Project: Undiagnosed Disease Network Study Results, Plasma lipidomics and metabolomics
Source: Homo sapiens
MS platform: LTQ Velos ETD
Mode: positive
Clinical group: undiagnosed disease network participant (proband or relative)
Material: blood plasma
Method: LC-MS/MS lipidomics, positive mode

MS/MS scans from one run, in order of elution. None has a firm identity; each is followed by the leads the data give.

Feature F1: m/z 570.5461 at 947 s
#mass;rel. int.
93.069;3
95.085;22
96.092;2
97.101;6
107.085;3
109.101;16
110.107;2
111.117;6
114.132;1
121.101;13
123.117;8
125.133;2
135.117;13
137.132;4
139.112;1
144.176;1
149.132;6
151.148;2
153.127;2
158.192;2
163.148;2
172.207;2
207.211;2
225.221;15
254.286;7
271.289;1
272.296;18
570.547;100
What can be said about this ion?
Low-mass fragments fit 163.148 C12H19+, 153.127 C10H17O+, 151.148 C11H19+, 149.132 C11H17+, 137.132 C10H17+, 135.117 C10H15+, 125.133 C9H17+, 123.117 C9H15+, 121.101 C9H13+, 111.117 C8H15+, 109.101 C8H13+, 107.085 C8H11+, 97.101 C7H13+, 95.085 C7H11+, 93.069 C7H9+.

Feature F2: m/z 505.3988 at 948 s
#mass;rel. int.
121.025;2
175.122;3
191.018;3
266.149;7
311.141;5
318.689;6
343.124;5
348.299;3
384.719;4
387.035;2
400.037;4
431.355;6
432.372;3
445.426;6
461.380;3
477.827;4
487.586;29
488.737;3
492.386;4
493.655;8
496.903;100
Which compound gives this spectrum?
Tentative composition C30H53N2O4+. A better scan would help confirm this. Much of the strong signal is not assigned to this ion.

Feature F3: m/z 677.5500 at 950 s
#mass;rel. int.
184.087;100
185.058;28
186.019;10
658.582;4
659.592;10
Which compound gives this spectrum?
Likely inorganic or metal-containing ion. A better scan would help confirm this. Estimated probability 0.74.
